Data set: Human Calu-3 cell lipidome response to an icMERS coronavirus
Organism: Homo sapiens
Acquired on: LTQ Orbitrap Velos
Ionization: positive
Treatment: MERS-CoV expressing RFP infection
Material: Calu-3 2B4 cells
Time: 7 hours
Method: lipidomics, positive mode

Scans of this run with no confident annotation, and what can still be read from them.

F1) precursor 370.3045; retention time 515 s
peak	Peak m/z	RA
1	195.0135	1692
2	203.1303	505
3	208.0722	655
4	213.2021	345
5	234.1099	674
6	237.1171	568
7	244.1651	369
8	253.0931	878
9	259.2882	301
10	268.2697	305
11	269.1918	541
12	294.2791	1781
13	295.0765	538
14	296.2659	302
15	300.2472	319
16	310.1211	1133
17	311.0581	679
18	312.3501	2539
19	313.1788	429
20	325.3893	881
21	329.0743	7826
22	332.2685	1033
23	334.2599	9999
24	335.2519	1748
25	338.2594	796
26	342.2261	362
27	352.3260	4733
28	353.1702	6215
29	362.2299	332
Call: Ion formula probably C20H40N3O3+. A better scan would help confirm this. Much of the strong signal is not assigned to this ion.

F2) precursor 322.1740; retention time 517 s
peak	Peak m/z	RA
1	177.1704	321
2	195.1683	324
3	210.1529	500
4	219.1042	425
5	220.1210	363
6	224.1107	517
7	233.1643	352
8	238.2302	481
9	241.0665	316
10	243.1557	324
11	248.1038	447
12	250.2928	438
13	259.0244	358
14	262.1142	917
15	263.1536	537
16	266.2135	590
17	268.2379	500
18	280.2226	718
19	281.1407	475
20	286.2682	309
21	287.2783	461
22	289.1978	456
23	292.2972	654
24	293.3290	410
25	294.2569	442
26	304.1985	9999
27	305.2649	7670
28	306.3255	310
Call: Ion formula probably C16H24N3O4+. A better scan would help confirm this. Much of the strong signal is not assigned to this ion.

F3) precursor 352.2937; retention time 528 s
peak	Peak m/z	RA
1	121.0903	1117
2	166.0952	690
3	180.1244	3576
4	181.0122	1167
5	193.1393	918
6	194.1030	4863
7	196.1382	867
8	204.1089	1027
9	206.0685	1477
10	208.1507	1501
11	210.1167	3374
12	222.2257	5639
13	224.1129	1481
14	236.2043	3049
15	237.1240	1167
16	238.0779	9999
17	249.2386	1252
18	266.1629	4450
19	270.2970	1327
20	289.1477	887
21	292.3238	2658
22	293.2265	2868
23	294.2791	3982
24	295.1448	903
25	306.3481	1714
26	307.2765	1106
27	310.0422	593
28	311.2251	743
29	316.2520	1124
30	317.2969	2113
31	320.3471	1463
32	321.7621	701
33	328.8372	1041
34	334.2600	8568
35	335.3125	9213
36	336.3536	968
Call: Ion formula probably C20H38N3O2+. A better scan would help confirm this. Much of the strong signal is not assigned to this ion.

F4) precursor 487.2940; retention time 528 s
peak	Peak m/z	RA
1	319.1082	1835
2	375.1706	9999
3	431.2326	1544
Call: Losses from the precursor: C4H8 to 431.2326. Tentatively CC(C)(C)c1cc2c(c(C(C)(C)C)c1)OP(=O)(O)Oc1c(cc(C(C)(C)C)cc1C(C)(C)C)C2 (C29H43O4P, [M+H]+). Likely class: Organic phosphoric acids and derivatives.
Structure candidates for C29H43O4P [M+H]+, most likely first: CC(C)(C)c1cc2c(c(C(C)(C)C)c1)OP(=O)(O)Oc1c(cc(C(C)(C)C)cc1C(C)(C)C)C2 (0.54); CC(C)(C)c1ccc2c(C(C)(C)C)c1Cc1c(C(C)(C)C)ccc(c1C(C)(C)C)OP(=O)(O)O2 (0.04); COP1(=O)Oc2c(cc(C(C)(C)C)cc2C(C)(C)C)-c2cc(C(C)(C)C)cc(C(C)(C)C)c2O1 (0.04); CC(C)(C)c1cc2c(c(C(C)(C)C)c1)Cc1c(cc(C(C)(C)C)cc1C(C)(C)C)OP(=O)(O)O2 (0.04); not listed (0.34)

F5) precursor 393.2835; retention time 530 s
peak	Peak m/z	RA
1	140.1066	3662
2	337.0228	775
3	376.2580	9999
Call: Losses from the precursor: NH3 to 376.2580. Ion formula probably C21H37N4O3+. A better scan would help confirm this.

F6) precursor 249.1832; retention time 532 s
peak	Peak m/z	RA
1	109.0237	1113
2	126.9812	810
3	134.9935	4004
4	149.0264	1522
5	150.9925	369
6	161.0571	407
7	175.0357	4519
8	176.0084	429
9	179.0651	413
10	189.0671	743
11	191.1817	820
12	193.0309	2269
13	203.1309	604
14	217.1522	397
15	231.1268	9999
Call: Composition C16H25O2+; not identified further. A better scan would help confirm this. Much of the strong signal is not assigned to this ion.

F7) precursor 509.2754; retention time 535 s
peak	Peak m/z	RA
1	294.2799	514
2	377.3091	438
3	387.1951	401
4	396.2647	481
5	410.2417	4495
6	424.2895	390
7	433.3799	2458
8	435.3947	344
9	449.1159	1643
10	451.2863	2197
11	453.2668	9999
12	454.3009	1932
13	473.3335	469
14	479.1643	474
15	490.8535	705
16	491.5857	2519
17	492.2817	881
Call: Ion formula probably C29H43NaO4P+. This ion alone may not settle the call.

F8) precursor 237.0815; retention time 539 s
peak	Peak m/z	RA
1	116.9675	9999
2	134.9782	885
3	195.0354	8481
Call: Reads as calcium adduct ion (CaC8H21O3S+).

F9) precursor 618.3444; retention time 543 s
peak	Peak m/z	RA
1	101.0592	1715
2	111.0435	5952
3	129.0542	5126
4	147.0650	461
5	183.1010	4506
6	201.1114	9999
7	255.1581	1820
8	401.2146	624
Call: Tentatively (AA-BD)3 cyclic, O=C1CCCCC(=O)OCCCCOC(=O)CCCCC(=O)OCCCCOC(=O)CCCCC(=O)OCCCCO1 (C30H48O12, [M+NH4]+). Likely class: Carboxylic acids and derivatives.
Structure candidates for C30H48O12 [M+NH4]+, most likely first: (AA-BD)3 cyclic, O=C1CCCCC(=O)OCCCCOC(=O)CCCCC(=O)OCCCCOC(=O)CCCCC(=O)OCCCCO1 (0.67); not listed (0.33)

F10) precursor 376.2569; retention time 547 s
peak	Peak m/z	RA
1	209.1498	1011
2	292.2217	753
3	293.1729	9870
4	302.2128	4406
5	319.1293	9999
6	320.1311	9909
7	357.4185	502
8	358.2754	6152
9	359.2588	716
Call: Ion formula probably C21H34N3O3+. This ion alone may not settle the call.

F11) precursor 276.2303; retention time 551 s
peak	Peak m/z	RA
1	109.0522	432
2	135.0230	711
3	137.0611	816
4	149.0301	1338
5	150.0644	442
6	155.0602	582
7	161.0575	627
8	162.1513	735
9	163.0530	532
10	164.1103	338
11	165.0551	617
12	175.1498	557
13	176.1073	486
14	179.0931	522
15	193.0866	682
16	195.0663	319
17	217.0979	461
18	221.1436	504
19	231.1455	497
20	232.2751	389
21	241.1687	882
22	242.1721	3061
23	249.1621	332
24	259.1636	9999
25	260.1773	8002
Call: Composition C18H30NO+; not identified further. A better scan would help confirm this. Much of the strong signal is not assigned to this ion.

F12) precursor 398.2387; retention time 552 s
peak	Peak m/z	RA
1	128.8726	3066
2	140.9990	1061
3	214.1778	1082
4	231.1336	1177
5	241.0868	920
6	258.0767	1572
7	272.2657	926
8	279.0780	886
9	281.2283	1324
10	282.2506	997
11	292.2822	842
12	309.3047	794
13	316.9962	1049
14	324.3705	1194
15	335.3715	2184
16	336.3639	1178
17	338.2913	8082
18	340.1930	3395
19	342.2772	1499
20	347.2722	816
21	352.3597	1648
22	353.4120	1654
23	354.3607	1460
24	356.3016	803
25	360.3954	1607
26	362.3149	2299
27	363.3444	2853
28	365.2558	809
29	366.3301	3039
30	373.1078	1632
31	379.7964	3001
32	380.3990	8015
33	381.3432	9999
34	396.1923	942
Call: Composition C21H33N3NaO3+; not identified further. This ion alone may not settle the call.

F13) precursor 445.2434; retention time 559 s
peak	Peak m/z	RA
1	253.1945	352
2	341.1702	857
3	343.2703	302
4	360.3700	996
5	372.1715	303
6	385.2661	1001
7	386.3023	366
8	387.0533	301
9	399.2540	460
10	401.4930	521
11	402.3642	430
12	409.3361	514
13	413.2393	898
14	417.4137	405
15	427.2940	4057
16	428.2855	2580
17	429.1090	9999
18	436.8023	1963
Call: Reads as siloxane background ion. A better scan would help confirm this.

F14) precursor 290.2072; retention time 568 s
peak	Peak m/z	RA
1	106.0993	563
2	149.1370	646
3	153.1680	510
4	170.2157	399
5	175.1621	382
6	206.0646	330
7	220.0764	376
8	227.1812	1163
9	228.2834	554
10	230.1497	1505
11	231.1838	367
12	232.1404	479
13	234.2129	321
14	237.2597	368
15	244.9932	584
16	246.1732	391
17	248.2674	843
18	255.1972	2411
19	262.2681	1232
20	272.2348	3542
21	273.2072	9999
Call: Composition C16H29NNaO2+; not identified further. This ion alone may not settle the call.

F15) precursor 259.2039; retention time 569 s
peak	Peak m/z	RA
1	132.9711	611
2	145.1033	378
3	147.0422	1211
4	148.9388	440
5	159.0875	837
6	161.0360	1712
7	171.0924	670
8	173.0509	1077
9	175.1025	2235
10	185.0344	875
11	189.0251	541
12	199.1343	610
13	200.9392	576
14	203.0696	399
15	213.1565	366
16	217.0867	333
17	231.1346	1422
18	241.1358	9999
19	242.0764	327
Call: Composition C18H27O+; not identified further. A better scan would help confirm this. Much of the strong signal is not assigned to this ion.

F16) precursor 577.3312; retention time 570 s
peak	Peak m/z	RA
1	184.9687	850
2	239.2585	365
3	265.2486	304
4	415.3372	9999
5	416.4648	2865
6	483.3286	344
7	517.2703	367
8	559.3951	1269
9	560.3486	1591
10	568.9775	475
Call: Ion formula probably C30H50NaO9+. A better scan would help confirm this.
